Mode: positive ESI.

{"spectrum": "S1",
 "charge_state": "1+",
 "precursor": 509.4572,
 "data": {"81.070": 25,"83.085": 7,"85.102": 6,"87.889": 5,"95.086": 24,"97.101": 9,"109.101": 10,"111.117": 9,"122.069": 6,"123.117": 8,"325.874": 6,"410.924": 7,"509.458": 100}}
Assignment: Tentative composition C32H61O4+. May be an in-source fragment. Estimated probability 0.81. RT 6.1 min.
Peaks: 81.070 C6H9+; 83.085 C6H11+; 85.102 C6H13+; 95.086 C7H11+; 97.101 C7H13+; 109.101 C8H13+; 111.117 C8H15+; 123.117 C9H15+; 509.458 precursor

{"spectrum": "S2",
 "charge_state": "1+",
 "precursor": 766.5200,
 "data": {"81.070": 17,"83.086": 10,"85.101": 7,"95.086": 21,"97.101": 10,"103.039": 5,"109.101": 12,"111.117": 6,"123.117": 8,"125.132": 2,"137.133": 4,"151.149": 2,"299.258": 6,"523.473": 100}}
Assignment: Small ions: 123.117 C9H15+, 111.117 C8H15+, 109.101 C8H13+, 97.101 C7H13+, 95.086 C7H11+, 85.101 C6H13+, 83.086 C6H11+, 81.070 C6H9+. RT 7.7 min.

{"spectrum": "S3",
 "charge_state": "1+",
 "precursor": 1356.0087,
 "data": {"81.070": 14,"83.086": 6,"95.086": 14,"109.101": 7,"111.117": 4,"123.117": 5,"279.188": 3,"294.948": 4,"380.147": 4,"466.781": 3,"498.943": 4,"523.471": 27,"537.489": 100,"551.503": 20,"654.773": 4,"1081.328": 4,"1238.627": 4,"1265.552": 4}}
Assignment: The ion is C72H145N2O16P2+. This ion alone may not settle the call. Some main peaks are unassigned, so the spectrum may be mixed. RT 5.6 min.

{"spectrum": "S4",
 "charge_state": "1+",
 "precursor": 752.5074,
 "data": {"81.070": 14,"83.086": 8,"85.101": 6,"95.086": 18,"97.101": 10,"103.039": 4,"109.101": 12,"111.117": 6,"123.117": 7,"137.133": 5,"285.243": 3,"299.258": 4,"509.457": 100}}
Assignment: Small ions: 137.133 C10H17+, 123.117 C9H15+, 111.117 C8H15+, 109.101 C8H13+, 97.101 C7H13+, 95.086 C7H11+, 85.101 C6H13+, 83.086 C6H11+, 81.070 C6H9+. RT 5.6 min.

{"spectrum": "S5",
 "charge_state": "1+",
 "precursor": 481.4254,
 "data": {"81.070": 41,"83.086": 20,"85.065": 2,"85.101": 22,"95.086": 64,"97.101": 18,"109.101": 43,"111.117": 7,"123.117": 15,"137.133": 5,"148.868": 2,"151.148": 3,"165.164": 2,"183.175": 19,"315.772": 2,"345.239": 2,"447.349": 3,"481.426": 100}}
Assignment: Tentative composition C30H57O4+. RT 5.4 min.
Peaks: 81.070 C6H9+; 83.086 C6H11+; 85.101 C6H13+; 95.086 C7H11+; 97.101 C7H13+; 109.101 C8H13+; 111.117 C8H15+; 123.117 C9H15+; 137.133 C10H17+; 151.148 C11H19+; 183.175 C12H23O+; 481.426 precursor

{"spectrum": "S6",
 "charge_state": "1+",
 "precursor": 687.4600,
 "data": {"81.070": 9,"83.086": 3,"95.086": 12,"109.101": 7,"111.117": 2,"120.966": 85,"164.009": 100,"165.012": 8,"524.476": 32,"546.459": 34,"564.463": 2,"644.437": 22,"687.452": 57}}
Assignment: Small ions: 109.101 C8H13+, 95.086 C7H11+, 81.070 C6H9+. RT 7.6 min.

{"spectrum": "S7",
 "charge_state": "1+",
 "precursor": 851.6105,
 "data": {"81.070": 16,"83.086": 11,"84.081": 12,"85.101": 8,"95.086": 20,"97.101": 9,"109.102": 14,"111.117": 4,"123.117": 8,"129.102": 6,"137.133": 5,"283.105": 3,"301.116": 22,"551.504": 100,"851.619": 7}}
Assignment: [M+H]+ of C44H87N2O11P; a weak lead is CCCCCCCCCCCCCCCCC(=O)OCC(COP(=O)(O)OCC(O)COC(=O)C(N)CCCCN)OC(=O)CCCCCCCCCCCCCC or something close to it. Class: Glycerophospholipids. Estimated probability 0.52. RT 5.5 min.
Peaks: 81.070 C6H9+; 83.086 C6H11+; 84.081 C5H10N+; 85.101 C6H13+; 95.086 C7H11+; 97.101 C7H13+; 109.102 C8H13+; 111.117 C8H15+; 123.117 C9H15+; 129.102 C6H13N2O+; 137.133 C10H17+; 851.619 precursor
Ranked candidates for C44H87N2O11P [M+H]+: 29% CCC(C)CCCCCCCCCCCCC(=O)OCC(COP(=O)(O)OCC(O)COC(=O)C(N)CCCCN)OC(=O)CCCCCCCCCCC(C)CC; 17% CCCCCCCCCCCCCCCC(=O)OCC(COP(=O)(O)OCC(O)COC(=O)C(N)CCCCN)OC(=O)CCCCCCCCCCCCCCC; 13% CCCCCCCCCCCCCCCCC(=O)OCC(COP(=O)(O)OCC(O)COC(=O)C(N)CCCCN)OC(=O)CCCCCCCCCCCCCC; 41% not listed

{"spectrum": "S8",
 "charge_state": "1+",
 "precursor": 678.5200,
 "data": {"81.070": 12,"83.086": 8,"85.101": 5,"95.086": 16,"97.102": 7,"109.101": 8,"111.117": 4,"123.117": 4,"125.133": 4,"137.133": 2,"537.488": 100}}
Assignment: Small ions: 109.101 C8H13+, 97.102 C7H13+, 95.086 C7H11+, 83.086 C6H11+, 81.070 C6H9+. RT 6.0 min.

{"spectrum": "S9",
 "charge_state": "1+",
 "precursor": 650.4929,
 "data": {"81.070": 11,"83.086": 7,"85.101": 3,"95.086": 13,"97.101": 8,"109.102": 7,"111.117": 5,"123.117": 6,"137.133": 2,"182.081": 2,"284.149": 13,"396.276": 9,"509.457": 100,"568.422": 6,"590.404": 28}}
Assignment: Small ions: 123.117 C9H15+, 109.102 C8H13+, 97.101 C7H13+, 95.086 C7H11+, 83.086 C6H11+, 81.070 C6H9+. RT 5.8 min.

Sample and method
Sample origin: Bacillus subtilis
Acquired on: Q Exactive
Study design: Bacillus subtilis ALBA01 was compared before (pre-ST) and after (post-ST) coculture with the soil fungus Setophoma terrestris, along with a B. subtilis 3610 wild type and a surfactin (srfAA) knockout. Cells and cell-free supernatants were profiled by LC-MS/MS to find metabolite differences, notably lipopeptides.
Run details: medium: LB
Dataset: Bacilus subtilis fungus interaction II
Keywords: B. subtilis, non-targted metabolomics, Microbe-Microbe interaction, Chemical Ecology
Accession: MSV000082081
